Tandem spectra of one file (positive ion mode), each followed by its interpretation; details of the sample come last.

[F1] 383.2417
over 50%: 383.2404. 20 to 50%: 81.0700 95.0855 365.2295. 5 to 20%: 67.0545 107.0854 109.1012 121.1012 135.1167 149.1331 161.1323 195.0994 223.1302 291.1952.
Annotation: Tentative composition C21H35O6+. This ion alone may not settle the call. Confidence 0.82. Eluted at 5.2 min.
Assigned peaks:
383.2404 precursor
291.1952 C18H27O3+ loss of C3H8O3
161.1323 C12H17+
149.1331 C11H17+
135.1167 C10H15+
121.1012 C9H13+
109.1012 C8H13+
107.0854 C8H11+
95.0855 C7H11+
81.0700 C6H9+
67.0545 C5H7+

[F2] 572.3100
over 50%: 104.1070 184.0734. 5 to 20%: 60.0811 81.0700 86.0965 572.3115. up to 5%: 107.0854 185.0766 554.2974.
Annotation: By mass alone: 104.1070 C5H14NO+, 86.0965 C5H12N+, 81.0700 C6H9+, 60.0811 C3H10N+. Often a marker: 104.1070 (choline); isomers are possible. Formula: undetermined. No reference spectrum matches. Eluted at 5.2 min.

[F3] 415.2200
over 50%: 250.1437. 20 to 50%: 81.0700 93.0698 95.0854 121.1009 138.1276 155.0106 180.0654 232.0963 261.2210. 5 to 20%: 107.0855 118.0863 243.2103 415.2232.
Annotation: By mass alone: 138.1276 C9H16N+, 121.1009 C9H13+, 118.0863 C5H12NO2+, 107.0855 C8H11+, 95.0854 C7H11+, 93.0698 C7H9+, 81.0700 C6H9+. Ranked ion formulas (unconfirmed): C21H32N2NaO5+ 0.12. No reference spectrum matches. Eluted at 5.3 min.

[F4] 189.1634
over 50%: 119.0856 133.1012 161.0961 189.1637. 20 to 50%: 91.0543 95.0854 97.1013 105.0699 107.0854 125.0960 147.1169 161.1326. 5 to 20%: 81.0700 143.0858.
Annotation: Ion formula C14H21+; adduct and structure open. Confidence 1.00. Eluted at 5.2 min.
Assigned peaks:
189.1637 precursor
161.1326 C12H17+ loss of C2H4
147.1169 C11H15+ loss of C3H6
133.1012 C10H13+ loss of C4H8
119.0856 C9H11+ loss of C5H10
107.0854 C8H11+ loss of C6H10
105.0699 C8H9+ loss of C6H12
97.1013 C7H13+ loss of C7H8
95.0854 C7H11+ loss of C7H10
91.0543 C7H7+ loss of C7H14
81.0700 C6H9+ loss of C8H12

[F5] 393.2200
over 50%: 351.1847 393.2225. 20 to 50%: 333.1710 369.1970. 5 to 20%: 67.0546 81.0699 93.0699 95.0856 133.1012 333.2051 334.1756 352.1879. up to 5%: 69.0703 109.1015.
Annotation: By mass alone: 133.1012 C10H13+, 109.1015 C8H13+, 95.0856 C7H11+, 93.0699 C7H9+, 81.0699 C6H9+, 69.0703 C5H9+, 67.0546 C5H7+. Formula: undetermined. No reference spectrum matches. Eluted at 5.4 min.

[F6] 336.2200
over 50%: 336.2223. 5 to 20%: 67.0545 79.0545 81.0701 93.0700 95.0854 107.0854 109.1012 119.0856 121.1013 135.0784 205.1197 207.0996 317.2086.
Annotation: By mass alone: 121.1013 C9H13+, 119.0856 C9H11+, 109.1012 C8H13+, 107.0854 C8H11+, 95.0854 C7H11+, 93.0700 C7H9+, 81.0701 C6H9+, 79.0545 C6H7+, 67.0545 C5H7+. Formula: undetermined. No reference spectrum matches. Eluted at 5.2 min.

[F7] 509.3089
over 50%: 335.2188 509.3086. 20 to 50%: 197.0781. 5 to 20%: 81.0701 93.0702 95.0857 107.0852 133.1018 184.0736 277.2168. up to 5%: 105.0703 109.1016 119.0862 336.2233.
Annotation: By mass alone: 109.1016 C8H13+, 107.0852 C8H11+, 105.0703 C8H9+, 95.0857 C7H11+, 93.0702 C7H9+, 81.0701 C6H9+. Formula: undetermined. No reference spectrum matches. Eluted at 5.3 min.

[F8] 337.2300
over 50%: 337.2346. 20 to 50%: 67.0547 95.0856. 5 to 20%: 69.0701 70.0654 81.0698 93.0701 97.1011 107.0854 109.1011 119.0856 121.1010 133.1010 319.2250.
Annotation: By mass alone: 133.1010 C10H13+, 121.1010 C9H13+, 119.0856 C9H11+, 109.1011 C8H13+, 107.0854 C8H11+, 97.1011 C7H13+, 95.0856 C7H11+, 93.0701 C7H9+, 81.0698 C6H9+, 70.0654 C4H8N+, 69.0701 C5H9+, 67.0547 C5H7+. Often a marker: 70.0654 (proline immonium); isomers are possible. Ranked ion formulas (unconfirmed): C19H33N2OS+ 0.42. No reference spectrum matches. Eluted at 5.1 min.

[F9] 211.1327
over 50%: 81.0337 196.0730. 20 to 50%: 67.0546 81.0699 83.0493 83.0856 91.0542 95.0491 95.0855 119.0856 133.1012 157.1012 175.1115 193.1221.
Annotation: Ion formula C12H19O3+; adduct and structure open. Confidence 1.00. Eluted at 5.3 min.
Assigned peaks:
193.1221 C12H17O2+ loss of H2O
175.1115 C12H15O+ loss of 2 H2O
157.1012 C12H13+ loss of 3 H2O
133.1012 C10H13+ loss of C2H6O3
119.0856 C9H11+ loss of C3H8O3
95.0855 C7H11+ loss of C5H8O3
95.0491 C6H7O+ loss of C6H12O2
91.0542 C7H7+ loss of C5H12O3
83.0856 C6H11+ loss of C6H8O3
83.0493 C5H7O+ loss of C7H12O2
81.0699 C6H9+ loss of C6H10O3
81.0337 C5H5O+ loss of C7H14O2
67.0546 C5H7+ loss of C7H12O3
Possible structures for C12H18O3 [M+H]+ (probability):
2-furan-octanoic acid, O=C(O)CCCCCCCc1ccco1 0.47
something else 0.53

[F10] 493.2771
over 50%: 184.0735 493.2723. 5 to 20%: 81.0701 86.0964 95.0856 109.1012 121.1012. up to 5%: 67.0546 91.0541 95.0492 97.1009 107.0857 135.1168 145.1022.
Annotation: By mass alone: 121.1012 C9H13+, 109.1012 C8H13+, 95.0856 C7H11+, 86.0964 C5H12N+, 81.0701 C6H9+. Formula: undetermined. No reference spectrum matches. Eluted at 5.4 min.

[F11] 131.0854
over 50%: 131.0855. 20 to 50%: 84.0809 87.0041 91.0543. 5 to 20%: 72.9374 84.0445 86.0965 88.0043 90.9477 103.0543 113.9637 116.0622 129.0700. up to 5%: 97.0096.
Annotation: Losses from the precursor: C2H4 to 103.0543. By mass alone: 129.0700 C10H9+, 103.0543 C8H7+, 91.0543 C7H7+. Often a marker: 91.0543 (benzyl or tropylium); isomers are possible. Formula: undetermined. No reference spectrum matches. Eluted at 5.3 min.

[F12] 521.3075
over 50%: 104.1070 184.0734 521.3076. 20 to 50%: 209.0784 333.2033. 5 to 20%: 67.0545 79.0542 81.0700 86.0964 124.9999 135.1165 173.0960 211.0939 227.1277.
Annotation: By mass alone: 135.1165 C10H15+, 104.1070 C5H14NO+, 86.0964 C5H12N+, 81.0700 C6H9+, 79.0542 C6H7+, 67.0545 C5H7+. Often a marker: 104.1070 (choline); isomers are possible. Formula: undetermined. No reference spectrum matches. Eluted at 5.3 min.

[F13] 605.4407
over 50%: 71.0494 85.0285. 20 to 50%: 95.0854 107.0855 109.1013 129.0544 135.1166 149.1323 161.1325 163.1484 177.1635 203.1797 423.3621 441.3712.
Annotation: Likely formula C36H60O7 ([M+H]+, ion C36H61O7+). Confidence 0.71. Eluted at 5.1 min.
Assigned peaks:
441.3712 C30H49O2+ loss of C6H12O5
423.3621 C30H47O+ loss of C6H14O6
203.1797 C15H23+
177.1635 C13H21+
163.1484 C12H19+
161.1325 C12H17+
149.1323 C11H17+
135.1166 C10H15+
129.0544 C6H9O3+
109.1013 C8H13+
107.0855 C8H11+
95.0854 C7H11+
85.0285 C4H5O2+
71.0494 C4H7O+

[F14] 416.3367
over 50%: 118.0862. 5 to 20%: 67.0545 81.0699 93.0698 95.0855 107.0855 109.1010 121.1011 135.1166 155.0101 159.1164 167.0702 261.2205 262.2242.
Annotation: Ion formula C23H46NO5+; adduct and structure open. A better scan would help confirm this. Confidence 0.94. Eluted at 5.2 min.
Assigned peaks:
167.0702 C9H11O3+
159.1164 C12H15+
135.1166 C10H15+
121.1011 C9H13+
118.0862 C5H12NO2+
109.1010 C8H13+
107.0855 C8H11+
95.0855 C7H11+
93.0698 C7H9+
81.0699 C6H9+
67.0545 C5H7+

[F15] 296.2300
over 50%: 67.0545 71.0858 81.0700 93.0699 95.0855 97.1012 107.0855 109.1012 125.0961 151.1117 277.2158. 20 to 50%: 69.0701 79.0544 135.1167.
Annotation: A weak lead: FA 18:3;O, C18H30O3, [M+H]+. What was isolated is the M+1 isotope of that ion. Confidence 0.51. Eluted at 5.4 min.

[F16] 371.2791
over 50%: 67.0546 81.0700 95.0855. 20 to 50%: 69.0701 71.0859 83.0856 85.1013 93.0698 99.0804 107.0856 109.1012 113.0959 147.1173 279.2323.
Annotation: Likely formula C21H38O5 ([M+H]+, ion C21H39O5+). Confidence 0.72. Eluted at 5.1 min.
Assigned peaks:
279.2323 C18H31O2+ loss of C3H8O3
147.1173 C11H15+
113.0959 C7H13O+
109.1012 C8H13+
107.0856 C8H11+
99.0804 C6H11O+
95.0855 C7H11+
93.0698 C7H9+
85.1013 C6H13+
83.0856 C6H11+
81.0700 C6H9+
71.0859 C5H11+
69.0701 C5H9+
67.0546 C5H7+

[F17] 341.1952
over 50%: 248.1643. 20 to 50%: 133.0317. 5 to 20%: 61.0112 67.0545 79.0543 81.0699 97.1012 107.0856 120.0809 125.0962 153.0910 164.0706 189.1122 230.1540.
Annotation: By mass alone: 125.0962 C8H13O+, 120.0809 C8H10N+, 107.0856 C8H11+, 97.1012 C7H13+, 81.0699 C6H9+, 79.0543 C6H7+, 67.0545 C5H7+. Often a marker: 120.0809 (phenylalanine immonium); isomers are possible. Formula: undetermined. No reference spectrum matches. Eluted at 5.2 min.

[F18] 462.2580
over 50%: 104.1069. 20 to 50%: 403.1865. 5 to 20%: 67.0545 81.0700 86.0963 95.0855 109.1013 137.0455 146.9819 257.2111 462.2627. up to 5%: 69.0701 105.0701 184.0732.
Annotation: Likely the lipid LPC 12:0 (C20H42NO7P, [M+Na]+). Confidence 0.71. Eluted at 5.1 min.
Assigned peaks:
462.2627 precursor
403.1865 C17H33NaO7P+ loss of C3H9N
257.2111 C15H29O3+
146.9819 C2H5NaO4P+
109.1013 C8H13+
105.0701 C8H9+
104.1069 C5H14NO+
95.0855 C7H11+
86.0963 C5H12N+
81.0700 C6H9+
69.0701 C5H9+
67.0545 C5H7+

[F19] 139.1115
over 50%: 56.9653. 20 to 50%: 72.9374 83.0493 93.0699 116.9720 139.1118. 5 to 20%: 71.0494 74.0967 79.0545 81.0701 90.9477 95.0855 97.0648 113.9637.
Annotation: Likely formula C9H14O ([M+H]+, ion C9H15O+). Some main peaks are unassigned, so the spectrum may be mixed. Eluted at 5.3 min.

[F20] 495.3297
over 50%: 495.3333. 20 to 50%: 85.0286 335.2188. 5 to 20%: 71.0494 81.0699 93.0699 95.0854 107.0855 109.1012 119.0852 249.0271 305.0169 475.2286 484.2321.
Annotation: By mass alone: 119.0852 C9H11+, 109.1012 C8H13+, 107.0855 C8H11+, 95.0854 C7H11+, 93.0699 C7H9+, 85.0286 C4H5O2+, 81.0699 C6H9+, 71.0494 C4H7O+. Formula: undetermined. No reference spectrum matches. Eluted at 5.3 min.

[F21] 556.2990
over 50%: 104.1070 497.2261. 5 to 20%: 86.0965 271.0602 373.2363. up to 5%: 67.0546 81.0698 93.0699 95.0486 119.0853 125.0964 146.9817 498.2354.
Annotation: Likely formula C26H48NO8P ([M+Na]+, ion C26H48NNaO8P+). Likely class: Glycerophospholipids. Confidence 0.81. Eluted at 5.3 min.
Assigned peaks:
497.2261 C23H39NaO8P+ loss of C3H9N
104.1070 C5H14NO+
86.0965 C5H12N+
Possible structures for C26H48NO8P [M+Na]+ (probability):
CCCCCc1oc(CCCCCCC(=O)OCC(O)COP(=O)([O-])OCC[N+](C)(C)C)c(C)c1C (in silico) 0.12
CCCCCc1oc(CCCCCCC(=O)OC(CO)COP(=O)([O-])OCC[N+](C)(C)C)c(C)c1C (in silico) 0.05
something else 0.83

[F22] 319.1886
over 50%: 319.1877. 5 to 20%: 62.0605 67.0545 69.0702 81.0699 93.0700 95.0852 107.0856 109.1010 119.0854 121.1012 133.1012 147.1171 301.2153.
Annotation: By mass alone: 147.1171 C11H15+, 133.1012 C10H13+, 121.1012 C9H13+, 119.0854 C9H11+, 109.1010 C8H13+, 107.0856 C8H11+, 95.0852 C7H11+, 93.0700 C7H9+, 81.0699 C6H9+, 69.0702 C5H9+, 67.0545 C5H7+, 62.0605 C2H8NO+. Formula: undetermined. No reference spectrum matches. Eluted at 5.2 min.

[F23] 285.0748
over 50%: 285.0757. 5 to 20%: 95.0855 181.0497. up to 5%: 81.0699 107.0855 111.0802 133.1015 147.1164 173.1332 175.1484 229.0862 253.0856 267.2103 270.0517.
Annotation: Tentative composition C16H13O5+. This ion alone may not settle the call. Eluted at 5.1 min.

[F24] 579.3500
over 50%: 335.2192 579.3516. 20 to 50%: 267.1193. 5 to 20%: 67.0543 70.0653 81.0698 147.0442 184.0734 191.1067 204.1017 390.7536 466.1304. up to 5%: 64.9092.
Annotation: By mass alone: 81.0698 C6H9+, 70.0653 C4H8N+, 67.0543 C5H7+. Formula: undetermined. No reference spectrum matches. Eluted at 5.3 min.

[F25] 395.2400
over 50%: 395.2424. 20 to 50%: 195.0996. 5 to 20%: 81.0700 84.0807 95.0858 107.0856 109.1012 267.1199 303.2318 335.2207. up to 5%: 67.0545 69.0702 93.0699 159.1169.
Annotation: By mass alone: 159.1169 C12H15+, 109.1012 C8H13+, 107.0856 C8H11+, 95.0858 C7H11+, 93.0699 C7H9+, 84.0807 C5H10N+, 81.0700 C6H9+, 69.0702 C5H9+, 67.0545 C5H7+. Often a marker: 84.0807 (lysine or pipecolate immonium); isomers are possible. Formula: undetermined. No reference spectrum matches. Eluted at 5.3 min.

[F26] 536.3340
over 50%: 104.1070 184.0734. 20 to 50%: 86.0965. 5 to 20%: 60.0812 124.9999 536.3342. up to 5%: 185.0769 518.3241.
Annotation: A weak lead: LPC 18:2;O, C26H50NO8P, [M+H]+. Confidence 0.95. Eluted at 5.3 min.
Assigned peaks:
536.3342 precursor
184.0734 C5H15NO4P+
124.9999 C2H6O4P+
104.1070 C5H14NO+
86.0965 C5H12N+
60.0812 C3H10N+

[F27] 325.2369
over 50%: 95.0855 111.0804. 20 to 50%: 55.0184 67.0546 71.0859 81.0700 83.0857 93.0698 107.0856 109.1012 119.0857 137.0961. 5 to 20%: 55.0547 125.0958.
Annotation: A weak lead: FA 18:3;O2 methyl ester, C19H32O4, [M+H]+. Confidence 0.51. Eluted at 5.4 min.
Assigned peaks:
137.0961 C9H13O+ loss of C10H20O3
125.0958 C8H13O+
119.0857 C9H11+
111.0804 C7H11O+
109.1012 C8H13+
107.0856 C8H11+
95.0855 C7H11+
93.0698 C7H9+
83.0857 C6H11+
81.0700 C6H9+
71.0859 C5H11+
67.0546 C5H7+
55.0547 C4H7+
55.0184 C3H3O+

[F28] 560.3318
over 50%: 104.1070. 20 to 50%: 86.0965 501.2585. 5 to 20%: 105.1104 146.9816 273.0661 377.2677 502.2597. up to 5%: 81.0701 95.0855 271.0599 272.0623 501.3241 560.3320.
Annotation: Likely the lipid LPC 18:1;O (C26H52NO8P, [M+Na]+). Confidence 0.86. Eluted at 5.1 min.
Assigned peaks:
560.3320 precursor
501.2585 C23H43NaO8P+ loss of C3H9N
377.2677 C23H37O4+ loss of C3H15NNaO4P
146.9816 C2H5NaO4P+
104.1070 C5H14NO+
86.0965 C5H12N+

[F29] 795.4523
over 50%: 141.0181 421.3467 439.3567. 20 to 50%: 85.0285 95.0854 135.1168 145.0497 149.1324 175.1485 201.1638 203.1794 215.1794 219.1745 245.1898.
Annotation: Likely formula C42H66O14 ([M+H]+, ion C42H67O14+). Likely class: Prenol lipids. Confidence 0.87. Eluted at 5.2 min.
Assigned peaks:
439.3567 C30H47O2+
421.3467 C30H45O+
245.1898 C17H25O+
219.1745 C15H23O+
215.1794 C16H23+
203.1794 C15H23+
201.1638 C15H21+
175.1485 C13H19+
149.1324 C11H17+
145.0497 C6H9O4+
141.0181 C6H5O4+
135.1168 C10H15+
95.0854 C7H11+
85.0285 C4H5O2+
Possible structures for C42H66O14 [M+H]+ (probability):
CC1(C)CC(=O)C2(C)CCC3(C)C(=CCC4C5(C)CCC(OC6OC(C(=O)O)C(O)C(O)C6OC6OC(CO)C(O)C(O)C6O)C(C)(CO)C5CCC43C)C2C1 0.14
something else 0.86

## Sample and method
Source given for the study: C57BL/6N
MS platform: Q Exactive
Material: control food
Method: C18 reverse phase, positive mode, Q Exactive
Extract: methanol-water (1:1)
Time: surgery
Latitude and longitude as deposited: 42.06 N, 87.67 W
Study: ONR Primary - Stool
